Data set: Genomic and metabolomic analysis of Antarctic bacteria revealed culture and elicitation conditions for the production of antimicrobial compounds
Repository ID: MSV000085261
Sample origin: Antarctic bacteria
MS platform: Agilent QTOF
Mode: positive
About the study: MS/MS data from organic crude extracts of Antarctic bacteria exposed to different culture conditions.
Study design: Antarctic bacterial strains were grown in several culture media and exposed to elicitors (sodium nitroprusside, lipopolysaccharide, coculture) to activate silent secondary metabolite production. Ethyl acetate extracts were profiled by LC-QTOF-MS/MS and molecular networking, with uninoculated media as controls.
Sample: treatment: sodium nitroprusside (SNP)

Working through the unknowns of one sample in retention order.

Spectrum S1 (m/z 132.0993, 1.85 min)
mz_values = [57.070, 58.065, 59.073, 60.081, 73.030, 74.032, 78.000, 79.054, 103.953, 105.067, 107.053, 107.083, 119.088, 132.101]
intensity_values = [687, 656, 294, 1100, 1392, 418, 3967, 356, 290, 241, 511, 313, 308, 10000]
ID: Likely formula C6H13NO2 ([M+H]+, ion C6H14NO2+).

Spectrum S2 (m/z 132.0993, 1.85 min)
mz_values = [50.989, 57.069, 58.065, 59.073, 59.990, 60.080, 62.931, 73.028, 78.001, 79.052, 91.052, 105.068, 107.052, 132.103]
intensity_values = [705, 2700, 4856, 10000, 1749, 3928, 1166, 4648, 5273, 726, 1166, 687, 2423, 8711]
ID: Small ions: 60.080 C3H10N+, 58.065 C3H8N+. No confident formula. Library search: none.

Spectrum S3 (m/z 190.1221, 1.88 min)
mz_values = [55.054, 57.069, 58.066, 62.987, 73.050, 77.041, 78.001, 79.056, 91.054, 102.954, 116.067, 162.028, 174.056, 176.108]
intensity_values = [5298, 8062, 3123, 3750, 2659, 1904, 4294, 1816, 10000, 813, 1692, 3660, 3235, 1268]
ann = ["C4H7+ (C8H9NO lost)", "C4H9+ (C8H7NO lost)", "C3H8N+ (C9H8O lost)", "", "", "", "", "C6H7+ (C6H9NO lost)", "C7H7+ (C5H9NO lost)", "", "", "", "", ""]
ID: Best ion formula, uncertain: C12H16NO+. Confidence 0.61.
Ranked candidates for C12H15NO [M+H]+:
  N-cyclobutyl-2-phenylacetamide, O=C(Cc1ccccc1)NC1CCC1, p=13%
  N-but-3-enyl-2-phenylacetamide, C=CCCNC(=O)Cc1ccccc1, p=6%
  none of these, p=81%

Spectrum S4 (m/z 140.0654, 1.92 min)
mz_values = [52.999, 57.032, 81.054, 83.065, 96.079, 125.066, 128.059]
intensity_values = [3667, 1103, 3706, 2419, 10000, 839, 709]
ann = ["CH2NaO+ (C4H9NO lost)", "C3H5O+ (C2H6NNaO lost)", "", "", "C4H11NNa+ (CO2 lost)", "", ""]
ID: Best ion formula, uncertain: C5H11NNaO2+. Confidence 0.81.
Ranked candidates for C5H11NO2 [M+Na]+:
  Isovaline, CCC(C)(N)C(=O)O, p=13%
  none of these, p=87%

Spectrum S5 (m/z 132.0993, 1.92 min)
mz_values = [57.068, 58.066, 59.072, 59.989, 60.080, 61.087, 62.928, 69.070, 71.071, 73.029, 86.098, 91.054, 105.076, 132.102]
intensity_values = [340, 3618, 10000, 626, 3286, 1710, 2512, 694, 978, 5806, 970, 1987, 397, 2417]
ann = ["", "C3H8N+ (C3H6O2 lost)", "", "", "C3H10N+ (C3H4O2 lost)", "", "", "C5H9+ (CH5NO2 lost)", "", "C3H5O2+ (C3H9N lost)", "C5H12N+ (CH2O2 lost)", "", "", "C6H14NO2+ precursor"]
ID: Likely formula C6H13NO2 ([M+H]+, ion C6H14NO2+). Confidence 0.83.

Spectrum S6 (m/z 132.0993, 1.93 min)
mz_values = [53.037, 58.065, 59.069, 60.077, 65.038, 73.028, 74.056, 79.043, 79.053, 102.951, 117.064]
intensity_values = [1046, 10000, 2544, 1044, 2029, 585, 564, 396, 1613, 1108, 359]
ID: Small ions: 58.065 C3H8N+. No confident formula. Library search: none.

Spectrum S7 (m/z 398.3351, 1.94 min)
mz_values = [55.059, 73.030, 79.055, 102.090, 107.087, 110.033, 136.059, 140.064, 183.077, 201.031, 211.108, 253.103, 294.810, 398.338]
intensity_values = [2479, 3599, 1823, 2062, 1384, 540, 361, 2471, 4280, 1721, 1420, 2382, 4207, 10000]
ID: Small ions: 110.033 C4H4N3O+, 107.087 C8H11+, 79.055 C6H7+. No confident formula. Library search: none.

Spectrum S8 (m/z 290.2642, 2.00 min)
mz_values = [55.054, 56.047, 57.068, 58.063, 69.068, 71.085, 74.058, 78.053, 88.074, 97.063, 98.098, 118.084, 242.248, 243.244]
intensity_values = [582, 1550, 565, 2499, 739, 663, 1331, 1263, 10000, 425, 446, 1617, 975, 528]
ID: Small ions: 88.074 C4H10NO+, 78.053 C2H8NO2+, 74.058 C3H8NO+, 71.085 C5H11+, 55.054 C4H7+. No confident formula. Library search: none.

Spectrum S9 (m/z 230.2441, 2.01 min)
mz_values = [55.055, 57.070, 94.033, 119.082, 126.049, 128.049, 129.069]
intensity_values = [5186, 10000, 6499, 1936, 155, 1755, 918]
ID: No confident formula. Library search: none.

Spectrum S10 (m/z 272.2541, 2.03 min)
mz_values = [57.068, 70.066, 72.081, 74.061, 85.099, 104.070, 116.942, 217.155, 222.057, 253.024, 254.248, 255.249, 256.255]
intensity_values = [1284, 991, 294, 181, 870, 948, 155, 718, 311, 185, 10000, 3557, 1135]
ann = ["C4H9+", "C4H8N+", "", "", "C6H13+ (C10H21NO2 lost)", "C4H10NO2+ (C12H24 lost)", "", "", "", "", "C16H32NO+ (H2O lost)", "", ""]
ID: Best ion formula, uncertain: C16H34NO2+. Confidence 0.53.

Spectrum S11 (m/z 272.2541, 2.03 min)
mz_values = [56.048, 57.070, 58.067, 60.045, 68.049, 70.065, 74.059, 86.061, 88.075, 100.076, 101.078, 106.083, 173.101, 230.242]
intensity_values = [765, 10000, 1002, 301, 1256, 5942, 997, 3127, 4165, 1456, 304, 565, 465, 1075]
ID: Small ions: 70.065 C4H8N+, 57.070 C4H9+, 56.048 C3H6N+. No confident formula. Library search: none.

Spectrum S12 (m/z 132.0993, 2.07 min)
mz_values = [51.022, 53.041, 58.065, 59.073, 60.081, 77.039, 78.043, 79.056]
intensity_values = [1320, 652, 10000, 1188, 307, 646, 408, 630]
ann = ["C4H3+ (C2H11NO2 lost)", "", "C3H8N+ (C3H6O2 lost)", "", "", "", "", ""]
ID: Likely formula C6H13NO2 ([M+H]+, ion C6H14NO2+). Confidence 0.88.
Ranked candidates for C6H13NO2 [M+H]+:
  Alanine betaine, CC(C(=O)[O-])[N+](C)(C)C, p=10%
  none of these, p=90%

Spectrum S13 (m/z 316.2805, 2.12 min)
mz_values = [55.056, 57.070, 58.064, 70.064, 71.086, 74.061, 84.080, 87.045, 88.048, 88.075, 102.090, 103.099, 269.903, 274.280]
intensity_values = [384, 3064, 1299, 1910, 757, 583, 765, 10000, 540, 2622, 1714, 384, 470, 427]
ann = ["", "C4H9+", "C3H8N+", "C4H8N+", "C5H11+", "C3H8NO+", "C5H10N+", "C4H7O2+", "", "C4H10NO+", "C5H12NO+", "", "", ""]
ID: Best ion formula, uncertain: C18H38NO3+. A better scan would help confirm this. Confidence 0.80.

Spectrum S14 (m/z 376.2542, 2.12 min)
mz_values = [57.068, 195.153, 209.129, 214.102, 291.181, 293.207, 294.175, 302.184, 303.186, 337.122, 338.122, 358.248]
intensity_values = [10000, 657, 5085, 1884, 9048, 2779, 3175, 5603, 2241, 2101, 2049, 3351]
ann = ["", "", "C11H17N2O2+ (C10H17NO lost)", "", "", "", "", "C17H24N3O2+ (C4H10O lost)", "", "", "", "C21H32N3O2+ (H2O lost)"]
ID: Best ion formula, uncertain: C21H34N3O3+. A better scan would help confirm this. Confidence 0.74.

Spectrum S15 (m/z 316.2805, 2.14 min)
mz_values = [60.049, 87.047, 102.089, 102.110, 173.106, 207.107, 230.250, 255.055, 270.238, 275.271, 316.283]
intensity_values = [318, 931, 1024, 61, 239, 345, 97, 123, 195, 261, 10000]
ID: The ion is C18H38NO3+. A better scan would help confirm this.

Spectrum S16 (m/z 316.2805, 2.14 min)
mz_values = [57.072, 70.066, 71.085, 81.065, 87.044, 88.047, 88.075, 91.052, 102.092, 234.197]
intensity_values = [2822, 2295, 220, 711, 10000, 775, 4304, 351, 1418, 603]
ann = ["", "C4H8N+", "", "", "C4H7O2+", "", "C4H10NO+", "", "C5H12NO+", ""]
ID: The ion is C18H38NO3+. A better scan would help confirm this. Confidence 0.90.

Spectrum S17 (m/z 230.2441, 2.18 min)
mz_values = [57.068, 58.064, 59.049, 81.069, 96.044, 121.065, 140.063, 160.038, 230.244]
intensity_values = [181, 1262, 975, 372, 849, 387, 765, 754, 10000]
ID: Small ions: 57.068 C4H9+. No confident formula. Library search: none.

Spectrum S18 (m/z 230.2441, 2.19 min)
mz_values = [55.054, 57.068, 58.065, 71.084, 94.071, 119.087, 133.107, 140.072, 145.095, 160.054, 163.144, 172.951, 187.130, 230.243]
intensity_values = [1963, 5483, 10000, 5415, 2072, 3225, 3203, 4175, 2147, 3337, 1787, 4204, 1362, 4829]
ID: No confident formula. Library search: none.

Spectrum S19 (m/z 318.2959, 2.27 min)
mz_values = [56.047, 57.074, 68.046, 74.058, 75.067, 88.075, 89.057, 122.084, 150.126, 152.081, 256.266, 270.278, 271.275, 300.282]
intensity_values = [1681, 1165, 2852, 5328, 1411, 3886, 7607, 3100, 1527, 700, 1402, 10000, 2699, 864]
ann = ["", "", "", "C3H8NO+", "", "C4H10NO+", "", "", "C10H16N+ (C8H24O3 lost)", "", "", "C17H36NO+ (CH4O2 lost)", "", ""]
ID: Best ion formula, uncertain: C18H40NO3+. A better scan would help confirm this. Confidence 0.81.

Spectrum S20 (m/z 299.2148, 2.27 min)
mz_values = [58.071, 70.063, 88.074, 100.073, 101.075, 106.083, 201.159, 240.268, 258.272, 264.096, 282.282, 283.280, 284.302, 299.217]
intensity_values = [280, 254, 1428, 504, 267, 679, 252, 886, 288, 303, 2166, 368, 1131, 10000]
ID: Small ions: 88.074 C4H10NO+, 70.063 C4H8N+. No confident formula. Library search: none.

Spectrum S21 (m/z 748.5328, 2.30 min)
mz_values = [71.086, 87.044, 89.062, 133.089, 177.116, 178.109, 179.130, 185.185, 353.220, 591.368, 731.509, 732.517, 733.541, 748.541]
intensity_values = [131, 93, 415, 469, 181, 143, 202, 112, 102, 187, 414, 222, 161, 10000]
ann = ["C5H11+", "C4H7O2+", "", "", "", "", "", "", "", "", "C36H75O14+ (NH3 lost)", "", "", "C36H78NO14+ precursor"]
ID: The ion is C36H78NO14+. A better scan would help confirm this. Confidence 0.91.

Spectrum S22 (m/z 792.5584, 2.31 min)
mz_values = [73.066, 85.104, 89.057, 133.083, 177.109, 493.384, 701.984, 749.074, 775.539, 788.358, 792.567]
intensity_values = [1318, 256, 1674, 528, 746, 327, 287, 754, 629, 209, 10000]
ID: Best ion formula, uncertain: C38H82NO15+. A better scan would help confirm this.

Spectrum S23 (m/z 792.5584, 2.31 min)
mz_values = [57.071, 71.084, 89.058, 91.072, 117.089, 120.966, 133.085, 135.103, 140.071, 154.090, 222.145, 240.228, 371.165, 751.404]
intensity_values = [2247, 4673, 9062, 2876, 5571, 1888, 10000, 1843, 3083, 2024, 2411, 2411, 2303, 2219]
ann = ["C4H9+", "C5H11+", "C4H9O2+", "", "", "", "C6H13O3+", "C6H15O3+", "", "", "", "", "", ""]
ID: Best ion formula, uncertain: C38H82NO15+. A better scan would help confirm this. Confidence 0.67.

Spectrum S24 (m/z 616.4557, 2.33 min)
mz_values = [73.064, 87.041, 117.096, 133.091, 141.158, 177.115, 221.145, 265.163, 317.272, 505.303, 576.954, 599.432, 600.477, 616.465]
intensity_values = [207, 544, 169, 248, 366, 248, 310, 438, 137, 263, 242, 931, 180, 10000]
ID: The ion is C30H66NO11+. A better scan would help confirm this.

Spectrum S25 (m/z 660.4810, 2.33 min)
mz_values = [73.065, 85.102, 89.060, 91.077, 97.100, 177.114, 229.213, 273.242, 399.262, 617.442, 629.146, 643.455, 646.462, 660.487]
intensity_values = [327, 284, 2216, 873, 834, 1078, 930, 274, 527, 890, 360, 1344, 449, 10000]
ann = ["C4H9O+", "C6H13+", "C4H9O2+", "", "C7H13+", "", "", "C16H33O3+", "", "", "", "C32H67O12+ (NH3 lost)", "", "C32H70NO12+ precursor"]
ID: Best ion formula, uncertain: C32H70NO12+. A better scan would help confirm this. Confidence 0.67.

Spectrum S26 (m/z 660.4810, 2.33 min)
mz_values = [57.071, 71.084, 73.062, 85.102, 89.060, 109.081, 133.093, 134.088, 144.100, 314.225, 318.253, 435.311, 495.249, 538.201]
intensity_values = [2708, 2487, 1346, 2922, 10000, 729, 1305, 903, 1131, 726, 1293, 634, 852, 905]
ann = ["C4H9+", "C5H11+", "", "C6H13+", "C4H9O2+", "", "", "", "", "", "", "", "", ""]
ID: Likely formula C32H66O12 ([M+NH4]+, ion C32H70NO12+). A better scan would help confirm this. Confidence 0.75.
Ranked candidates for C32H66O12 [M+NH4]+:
  CCCCCCCCCCOCCOCCOCCOCCOCCOCCOCCOCCOCCOCCOCCO, p=33%
  none of these, p=67%

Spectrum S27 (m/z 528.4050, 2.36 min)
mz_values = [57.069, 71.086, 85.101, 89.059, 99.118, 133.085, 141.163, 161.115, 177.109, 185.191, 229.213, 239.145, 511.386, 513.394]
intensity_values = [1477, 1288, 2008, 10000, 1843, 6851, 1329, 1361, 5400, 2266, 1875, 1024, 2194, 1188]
ann = ["C4H9+", "C5H11+", "C6H13+", "C4H9O2+", "C7H15+", "C6H13O3+", "C10H21+", "", "", "", "C14H29O2+", "", "C26H55O9+ (NH3 lost)", ""]
ID: [M+NH4]+ of C26H54O9; a weak lead is CCCCCCCCCCOCCOCCOCCOCCOCCOCCOCCOCCO or something close to it. Class: Organooxygen compounds. Confidence 0.68.
Ranked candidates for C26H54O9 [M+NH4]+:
  CCCCCCCCCCOCCOCCOCCOCCOCCOCCOCCOCCO, p=68%
  none of these, p=32%

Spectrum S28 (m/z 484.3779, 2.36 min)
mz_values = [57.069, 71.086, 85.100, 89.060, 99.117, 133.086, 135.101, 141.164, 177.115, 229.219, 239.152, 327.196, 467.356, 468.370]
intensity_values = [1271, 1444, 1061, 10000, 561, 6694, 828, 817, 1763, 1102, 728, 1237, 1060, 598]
ann = ["C4H9+", "C5H11+", "C6H13+", "C4H9O2+", "C7H15+", "C6H13O3+", "C6H15O3+", "C10H21+", "", "", "", "", "C24H51O8+ (NH3 lost)", ""]
ID: [M+NH4]+ of C24H50O8; a weak lead is CCCCCCCCCCOCCOCCOCCOCCOCCOCCOCCO or something close to it. Confidence 0.66.
Ranked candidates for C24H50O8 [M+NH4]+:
  CCCCCCCCCCOCCOCCOCCOCCOCCOCCOCCO, p=66%
  none of these, p=34%

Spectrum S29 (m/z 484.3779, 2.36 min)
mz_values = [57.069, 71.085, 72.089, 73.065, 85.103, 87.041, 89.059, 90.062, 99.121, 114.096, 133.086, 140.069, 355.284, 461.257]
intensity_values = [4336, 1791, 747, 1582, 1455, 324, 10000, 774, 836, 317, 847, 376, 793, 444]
ann = ["C4H9+", "C5H11+", "", "C4H9O+", "", "", "C4H9O2+", "", "", "", "C6H13O3+", "", "C21H39O4+ (C3H15NO4 lost)", ""]
ID: [M+NH4]+ of C24H50O8; a weak lead is CCCCCCCCCCOCCOCCOCCOCCOCCOCCOCCO or something close to it. Class: Organooxygen compounds. Confidence 0.65.
Ranked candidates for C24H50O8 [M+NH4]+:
  CCCCCCCCCCOCCOCCOCCOCCOCCOCCOCCO, p=65%
  none of these, p=35%
